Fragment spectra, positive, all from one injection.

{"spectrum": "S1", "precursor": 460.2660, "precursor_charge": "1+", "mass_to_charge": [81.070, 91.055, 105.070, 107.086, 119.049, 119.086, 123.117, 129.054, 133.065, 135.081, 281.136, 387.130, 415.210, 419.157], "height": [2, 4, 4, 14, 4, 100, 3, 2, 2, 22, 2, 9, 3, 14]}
Small ions: 135.081 C9H11O+, 119.086 C9H11+, 107.086 C8H11+. No formula scored well. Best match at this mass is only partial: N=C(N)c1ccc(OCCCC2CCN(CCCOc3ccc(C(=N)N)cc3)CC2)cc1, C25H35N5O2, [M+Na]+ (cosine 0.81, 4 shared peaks). It comes off at 704 s.

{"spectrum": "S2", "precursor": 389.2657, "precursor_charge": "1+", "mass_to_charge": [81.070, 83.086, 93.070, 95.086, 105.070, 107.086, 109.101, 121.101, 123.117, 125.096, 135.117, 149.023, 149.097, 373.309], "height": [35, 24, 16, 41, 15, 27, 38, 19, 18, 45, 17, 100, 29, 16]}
Best ion formula, uncertain: C22H38NaO4+. Another ion of the same compound would help confirm this. It comes off at 797 s.
Peaks: 81.070 = C6H9+; 83.086 = C6H11+; 93.070 = C7H9+; 95.086 = C7H11+; 105.070 = C8H9+; 107.086 = C8H11+; 109.101 = C8H13+; 121.101 = C9H13+; 123.117 = C9H15+; 125.096 = C8H13O+; 135.117 = C10H15+; 149.097 = C10H13O+

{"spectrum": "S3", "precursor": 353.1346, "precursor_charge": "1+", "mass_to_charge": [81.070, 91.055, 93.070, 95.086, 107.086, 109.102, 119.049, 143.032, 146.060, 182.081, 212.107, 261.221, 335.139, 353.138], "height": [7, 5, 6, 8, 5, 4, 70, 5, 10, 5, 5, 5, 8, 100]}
C19H22NaO5+; most likely C19H22O5 as [M+Na]+. No structure assigned. This scan alone may not settle the call. It comes off at 709 s.
Peaks: 81.070 = C6H9+; 91.055 = C7H7+; 93.070 = C7H9+; 95.086 = C7H11+; 107.086 = C8H11+; 109.102 = C8H13+; 119.049 = C8H7O+; 143.032 = C4H8NaO4+; 353.138 = C19H22NaO5+ precursor

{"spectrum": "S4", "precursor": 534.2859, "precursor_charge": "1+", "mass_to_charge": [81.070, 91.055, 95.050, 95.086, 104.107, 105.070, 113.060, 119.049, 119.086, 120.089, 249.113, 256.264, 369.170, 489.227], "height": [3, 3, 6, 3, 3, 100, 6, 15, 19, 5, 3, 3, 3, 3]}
Small ions: 119.086 C9H11+, 113.060 C6H9O2+, 105.070 C8H9+, 95.050 C6H7O+. Formula candidates: C32H40NO6+ (92% of fragment height). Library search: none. It comes off at 794 s.

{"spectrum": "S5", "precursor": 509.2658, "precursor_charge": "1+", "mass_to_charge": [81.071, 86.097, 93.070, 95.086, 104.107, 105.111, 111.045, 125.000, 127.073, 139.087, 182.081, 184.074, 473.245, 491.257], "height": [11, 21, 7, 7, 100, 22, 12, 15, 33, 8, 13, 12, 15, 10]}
Mass differences fit 2 H2O to 473.245. Small ions: 139.087 C7H11N2O+, 111.045 C6H7O2+, 104.107 C5H14NO+, 95.086 C7H11+, 93.070 C7H9+, 86.097 C5H12N+, 81.071 C6H9+. No formula scored well. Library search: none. It comes off at 687 s.

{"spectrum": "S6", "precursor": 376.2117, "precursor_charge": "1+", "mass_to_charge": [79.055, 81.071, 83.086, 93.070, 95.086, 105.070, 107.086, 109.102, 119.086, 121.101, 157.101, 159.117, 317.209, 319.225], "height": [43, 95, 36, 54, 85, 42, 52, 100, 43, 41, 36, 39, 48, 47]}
Best ion formula, uncertain: C21H30NO5+. It comes off at 707 s.
Peaks: 79.055 = C6H7+; 81.071 = C6H9+; 83.086 = C6H11+; 93.070 = C7H9+; 95.086 = C7H11+; 105.070 = C8H9+; 107.086 = C8H11+; 109.102 = C8H13+; 119.086 = C9H11+; 121.101 = C9H13+; 157.101 = C12H13+; 159.117 = C12H15+

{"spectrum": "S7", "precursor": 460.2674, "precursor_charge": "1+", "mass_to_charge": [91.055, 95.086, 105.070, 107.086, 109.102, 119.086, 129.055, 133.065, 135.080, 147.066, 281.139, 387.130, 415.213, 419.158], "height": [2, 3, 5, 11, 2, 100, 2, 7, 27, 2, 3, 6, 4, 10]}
Small ions: 135.080 C9H11O+, 119.086 C9H11+, 107.086 C8H11+. No formula scored well. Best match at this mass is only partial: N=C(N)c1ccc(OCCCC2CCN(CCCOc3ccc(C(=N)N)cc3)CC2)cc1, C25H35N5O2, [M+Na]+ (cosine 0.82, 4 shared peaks). It comes off at 692 s.

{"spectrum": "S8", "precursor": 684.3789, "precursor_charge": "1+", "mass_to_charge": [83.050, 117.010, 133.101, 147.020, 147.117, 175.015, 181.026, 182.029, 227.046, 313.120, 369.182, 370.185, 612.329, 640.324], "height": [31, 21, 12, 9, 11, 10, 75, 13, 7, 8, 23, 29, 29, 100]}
Small ions: 147.117 C11H15+, 133.101 C10H13+, 83.050 C5H7O+. No formula scored well. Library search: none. It comes off at 788 s.

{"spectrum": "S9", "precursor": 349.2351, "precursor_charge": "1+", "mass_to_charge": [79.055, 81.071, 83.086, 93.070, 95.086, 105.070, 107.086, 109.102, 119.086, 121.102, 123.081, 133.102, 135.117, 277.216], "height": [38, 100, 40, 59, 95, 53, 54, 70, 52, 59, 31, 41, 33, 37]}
Best ion formula, uncertain: C19H34NaO4+. Another ion of the same compound would help confirm this. It comes off at 717 s.
Peaks: 79.055 = C6H7+; 81.071 = C6H9+; 83.086 = C6H11+; 93.070 = C7H9+; 95.086 = C7H11+; 105.070 = C8H9+; 107.086 = C8H11+; 109.102 = C8H13+; 119.086 = C9H11+; 121.102 = C9H13+; 123.081 = C8H11O+; 133.102 = C10H13+; 135.117 = C10H15+; 277.216 = C18H29O2+ (CH5NaO2 lost)

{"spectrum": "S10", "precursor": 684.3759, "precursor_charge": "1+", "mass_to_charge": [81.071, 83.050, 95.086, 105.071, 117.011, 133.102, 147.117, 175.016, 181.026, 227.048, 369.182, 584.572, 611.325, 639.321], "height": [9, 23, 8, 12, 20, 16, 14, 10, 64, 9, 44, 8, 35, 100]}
Mass differences fit C2H7N to 639.321. Small ions: 147.117 C11H15+, 133.102 C10H13+, 105.071 C8H9+, 95.086 C7H11+, 83.050 C5H7O+. No formula scored well. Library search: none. It comes off at 795 s.

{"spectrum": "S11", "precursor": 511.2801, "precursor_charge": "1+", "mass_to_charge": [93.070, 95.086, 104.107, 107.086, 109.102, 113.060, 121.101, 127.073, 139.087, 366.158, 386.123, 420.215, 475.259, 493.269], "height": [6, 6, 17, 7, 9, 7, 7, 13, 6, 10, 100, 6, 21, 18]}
C29H39N2O6+; most likely C29H38N2O6 as [M+H]+. No structure assigned. Some main peaks are unassigned, so the spectrum may be mixed. It comes off at 723 s.

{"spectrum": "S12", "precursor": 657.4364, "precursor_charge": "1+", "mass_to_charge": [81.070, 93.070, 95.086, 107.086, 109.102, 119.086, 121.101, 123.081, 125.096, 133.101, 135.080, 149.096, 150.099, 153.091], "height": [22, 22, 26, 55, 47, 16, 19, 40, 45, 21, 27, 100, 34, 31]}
Tentatively C=CC=CCCC1OC2CCC3(C)OC4C(O)CC5(C)OC(CCC=C(C)C(C)=CC=O)C(C)CC5OC4CC3OC2CCC1(C)O or a related isomer (C39H60O8, [M+H]+). It comes off at 795 s.
Peaks: 81.070 = C6H9+; 93.070 = C7H9+; 95.086 = C7H11+; 107.086 = C8H11+; 109.102 = C8H13+; 119.086 = C9H11+; 121.101 = C9H13+; 123.081 = C8H11O+; 125.096 = C8H13O+; 133.101 = C10H13+; 135.080 = C9H11O+; 149.096 = C10H13O+; 153.091 = C9H13O2+
Possible structures for C39H60O8 [M+H]+ (probability): 17% C=CC=CCCC1OC2CCC3(C)OC4C(O)CC5(C)OC(CCC=C(C)C(C)=CC=O)C(C)CC5OC4CC3OC2CCC1(C)O; 10% C=CC=CCCC1CC(C)(O)CC2OC3CC4OC5CC(C)C(CCC=C(C)C(C)=CC=O)OC5(C)CC(O)C4OC3(C)CCC2O1; 73% other

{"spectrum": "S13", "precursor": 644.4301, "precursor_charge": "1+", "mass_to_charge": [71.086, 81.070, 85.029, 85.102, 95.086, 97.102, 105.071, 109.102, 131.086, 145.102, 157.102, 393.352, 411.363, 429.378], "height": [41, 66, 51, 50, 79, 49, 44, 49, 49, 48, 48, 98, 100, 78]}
Small ions: 157.102 C12H13+, 145.102 C11H13+, 131.086 C10H11+, 109.102 C8H13+, 105.071 C8H9+, 97.102 C7H13+, 95.086 C7H11+, 85.102 C6H13+, 85.029 C4H5O2+, 81.070 C6H9+. Formula candidates: C41H58NO5+ (85% of fragment height). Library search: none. It comes off at 739 s.

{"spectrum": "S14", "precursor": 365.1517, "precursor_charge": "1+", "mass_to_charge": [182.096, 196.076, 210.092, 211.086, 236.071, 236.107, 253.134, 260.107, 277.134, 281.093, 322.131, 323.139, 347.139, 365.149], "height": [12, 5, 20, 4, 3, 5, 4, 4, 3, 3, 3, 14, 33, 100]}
No formula scored well. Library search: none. It comes off at 735 s.

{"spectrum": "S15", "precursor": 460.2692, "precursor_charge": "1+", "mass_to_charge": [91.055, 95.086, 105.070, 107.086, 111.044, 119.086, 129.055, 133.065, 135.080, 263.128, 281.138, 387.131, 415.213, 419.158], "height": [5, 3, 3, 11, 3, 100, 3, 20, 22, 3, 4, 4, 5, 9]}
Formula candidates: C26H38NO6+ (90% of fragment height). Assuming C26H38NO6+: main product ions: 415.213 C24H31O6+, 135.080 C9H11O+, 133.065 C9H9O+, 119.086 C9H11+, 107.086 C8H11+, 91.055 C7H7+. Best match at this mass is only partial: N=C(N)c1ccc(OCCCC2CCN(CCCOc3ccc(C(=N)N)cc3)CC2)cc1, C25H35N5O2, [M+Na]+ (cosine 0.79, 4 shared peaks). It comes off at 693 s.

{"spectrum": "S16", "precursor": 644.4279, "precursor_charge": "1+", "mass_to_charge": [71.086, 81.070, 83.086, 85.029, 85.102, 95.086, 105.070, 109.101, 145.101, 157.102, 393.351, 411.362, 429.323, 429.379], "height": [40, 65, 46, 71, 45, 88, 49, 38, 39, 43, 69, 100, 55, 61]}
Small ions: 157.102 C12H13+, 145.101 C11H13+, 109.101 C8H13+, 105.070 C8H9+, 95.086 C7H11+, 85.102 C6H13+, 85.029 C4H5O2+, 83.086 C6H11+, 81.070 C6H9+, 71.086 C5H11+. No formula scored well. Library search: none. It comes off at 737 s.

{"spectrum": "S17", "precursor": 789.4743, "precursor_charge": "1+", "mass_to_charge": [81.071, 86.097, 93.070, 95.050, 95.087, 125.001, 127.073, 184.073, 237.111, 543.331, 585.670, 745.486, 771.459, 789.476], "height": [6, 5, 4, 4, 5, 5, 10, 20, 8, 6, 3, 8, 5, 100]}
Mass differences fit CO2 to 745.486. Small ions: 93.070 C7H9+. No formula scored well. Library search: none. It comes off at 766 s.

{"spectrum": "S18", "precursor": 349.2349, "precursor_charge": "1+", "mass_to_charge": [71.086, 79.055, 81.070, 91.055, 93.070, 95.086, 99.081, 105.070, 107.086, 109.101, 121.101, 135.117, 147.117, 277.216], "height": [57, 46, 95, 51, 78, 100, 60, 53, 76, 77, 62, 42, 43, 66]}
Best ion formula, uncertain: C19H34NaO4+. Another ion of the same compound would help confirm this. It comes off at 714 s.
Peaks: 71.086 = C5H11+; 79.055 = C6H7+; 81.070 = C6H9+; 91.055 = C7H7+; 93.070 = C7H9+; 95.086 = C7H11+; 99.081 = C6H11O+; 105.070 = C8H9+; 107.086 = C8H11+; 109.101 = C8H13+; 121.101 = C9H13+; 135.117 = C10H15+; 147.117 = C11H15+; 277.216 = C18H29O2+ (CH5NaO2 lost)

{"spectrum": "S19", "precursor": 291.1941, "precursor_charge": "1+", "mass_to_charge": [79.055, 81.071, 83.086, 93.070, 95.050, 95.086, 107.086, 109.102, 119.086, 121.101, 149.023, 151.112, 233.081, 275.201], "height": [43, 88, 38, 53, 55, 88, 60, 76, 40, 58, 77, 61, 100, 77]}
Best ion formula, uncertain: C18H27O3+. This scan alone may not settle the call. It comes off at 688 s.
Peaks: 79.055 = C6H7+; 81.071 = C6H9+; 83.086 = C6H11+; 93.070 = C7H9+; 95.050 = C6H7O+; 95.086 = C7H11+; 107.086 = C8H11+; 109.102 = C8H13+; 119.086 = C9H11+; 121.101 = C9H13+; 149.023 = C8H5O3+; 151.112 = C10H15O+

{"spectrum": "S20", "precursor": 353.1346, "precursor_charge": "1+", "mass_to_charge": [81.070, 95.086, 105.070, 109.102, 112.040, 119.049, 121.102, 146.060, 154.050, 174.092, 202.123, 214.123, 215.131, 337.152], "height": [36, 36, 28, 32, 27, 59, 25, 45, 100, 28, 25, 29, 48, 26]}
Small ions: 121.102 C9H13+, 112.040 C5H6NO2+, 109.102 C8H13+, 105.070 C8H9+, 95.086 C7H11+, 81.070 C6H9+. Formula candidates: C16H21N2O7+ (91% of fragment height). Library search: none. It comes off at 710 s.

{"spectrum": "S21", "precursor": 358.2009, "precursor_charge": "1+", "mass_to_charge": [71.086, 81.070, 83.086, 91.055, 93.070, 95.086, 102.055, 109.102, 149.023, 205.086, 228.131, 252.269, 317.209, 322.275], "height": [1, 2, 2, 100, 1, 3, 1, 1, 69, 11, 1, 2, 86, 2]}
Best ion formula, uncertain: C21H28NO4+. It comes off at 751 s.
Peaks: 91.055 = C7H7+; 149.023 = C8H5O3+; 205.086 = C12H13O3+

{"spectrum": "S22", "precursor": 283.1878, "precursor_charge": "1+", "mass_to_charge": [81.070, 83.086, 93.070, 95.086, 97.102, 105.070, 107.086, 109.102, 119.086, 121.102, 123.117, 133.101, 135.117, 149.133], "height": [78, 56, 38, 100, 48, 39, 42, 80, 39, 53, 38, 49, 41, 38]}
Small ions: 97.102 C7H13+, 83.086 C6H11+, 81.070 C6H9+. Formula candidates: C14H28NaO4+ (83% of fragment height). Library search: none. It comes off at 733 s.

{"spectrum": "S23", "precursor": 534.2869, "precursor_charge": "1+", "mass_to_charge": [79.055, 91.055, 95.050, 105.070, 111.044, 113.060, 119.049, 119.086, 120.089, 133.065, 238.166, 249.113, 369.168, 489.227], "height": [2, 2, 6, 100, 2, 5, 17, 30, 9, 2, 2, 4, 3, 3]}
Small ions: 119.086 C9H11+, 105.070 C8H9+, 95.050 C6H7O+. No formula scored well. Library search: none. It comes off at 793 s.

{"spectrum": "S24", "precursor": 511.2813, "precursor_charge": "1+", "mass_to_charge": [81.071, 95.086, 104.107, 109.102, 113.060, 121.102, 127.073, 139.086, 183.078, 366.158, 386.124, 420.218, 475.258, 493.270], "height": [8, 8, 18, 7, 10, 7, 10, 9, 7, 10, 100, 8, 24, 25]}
C29H39N2O6+; most likely C29H38N2O6 as [M+H]+. No structure assigned. It comes off at 722 s.

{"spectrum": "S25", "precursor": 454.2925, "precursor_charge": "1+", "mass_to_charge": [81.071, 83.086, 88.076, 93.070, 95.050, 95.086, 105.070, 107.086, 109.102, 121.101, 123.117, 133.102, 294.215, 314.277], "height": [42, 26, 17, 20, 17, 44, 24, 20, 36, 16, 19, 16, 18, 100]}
Best ion formula, uncertain: C21H45NO7P+. It comes off at 741 s.
Peaks: 81.071 = C6H9+; 83.086 = C6H11+; 88.076 = C4H10NO+; 93.070 = C7H9+; 95.050 = C6H7O+; 95.086 = C7H11+; 105.070 = C8H9+; 107.086 = C8H11+; 109.102 = C8H13+; 121.101 = C9H13+; 123.117 = C9H15+; 133.102 = C10H13+

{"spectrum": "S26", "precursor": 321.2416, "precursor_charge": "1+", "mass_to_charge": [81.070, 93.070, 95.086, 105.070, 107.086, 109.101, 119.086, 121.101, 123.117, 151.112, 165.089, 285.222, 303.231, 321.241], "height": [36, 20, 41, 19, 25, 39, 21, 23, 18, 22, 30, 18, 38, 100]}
Mass differences fit H2O to 303.231, 2 H2O to 285.222. Small ions: 151.112 C10H15O+, 123.117 C9H15+, 121.101 C9H13+, 119.086 C9H11+, 109.101 C8H13+, 107.086 C8H11+, 105.070 C8H9+, 95.086 C7H11+, 93.070 C7H9+, 81.070 C6H9+. No formula scored well. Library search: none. It comes off at 706 s.

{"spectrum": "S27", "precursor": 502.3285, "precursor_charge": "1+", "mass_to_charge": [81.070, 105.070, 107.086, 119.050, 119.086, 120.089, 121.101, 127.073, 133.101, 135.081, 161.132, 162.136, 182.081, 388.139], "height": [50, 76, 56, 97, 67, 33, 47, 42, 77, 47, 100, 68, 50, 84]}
Small ions: 161.132 C12H17+, 135.081 C9H11O+, 133.101 C10H13+, 121.101 C9H13+, 119.086 C9H11+, 107.086 C8H11+, 105.070 C8H9+, 81.070 C6H9+. No formula scored well. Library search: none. It comes off at 717 s.

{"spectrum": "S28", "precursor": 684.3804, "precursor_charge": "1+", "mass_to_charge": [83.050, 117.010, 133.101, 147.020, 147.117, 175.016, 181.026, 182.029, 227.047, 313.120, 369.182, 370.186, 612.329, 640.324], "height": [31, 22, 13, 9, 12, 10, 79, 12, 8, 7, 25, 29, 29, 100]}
Small ions: 147.117 C11H15+, 133.101 C10H13+, 83.050 C5H7O+. No formula scored well. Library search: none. It comes off at 788 s.

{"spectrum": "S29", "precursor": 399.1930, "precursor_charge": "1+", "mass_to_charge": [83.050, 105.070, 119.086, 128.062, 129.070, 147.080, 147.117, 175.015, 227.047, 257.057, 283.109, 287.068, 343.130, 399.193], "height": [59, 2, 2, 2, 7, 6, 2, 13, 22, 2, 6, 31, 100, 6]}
Mass differences fit C4H8 to 343.130. Formula candidates: C20H32O6P+ (98% of fragment height); C25H28NaO3+ (98% of fragment height). If right, neutral C20H31O6P, [M+H]+. Assuming C20H32O6P+: fragments: 343.130 C16H24O6P+, 287.068 C12H16O6P+, 283.109 C14H20O4P+, 227.047 C10H12O4P+, 175.015 C6H8O4P+, 147.080 C10H11O+, 129.070 C10H9+, 83.050 C5H7O+. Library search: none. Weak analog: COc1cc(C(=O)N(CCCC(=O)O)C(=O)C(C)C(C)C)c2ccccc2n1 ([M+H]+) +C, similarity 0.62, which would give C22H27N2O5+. It comes off at 724 s.

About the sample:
Organism listed for the study: Streptomyces
Mass spectrometer: Q Exactive
Run details: extract: methanol
Data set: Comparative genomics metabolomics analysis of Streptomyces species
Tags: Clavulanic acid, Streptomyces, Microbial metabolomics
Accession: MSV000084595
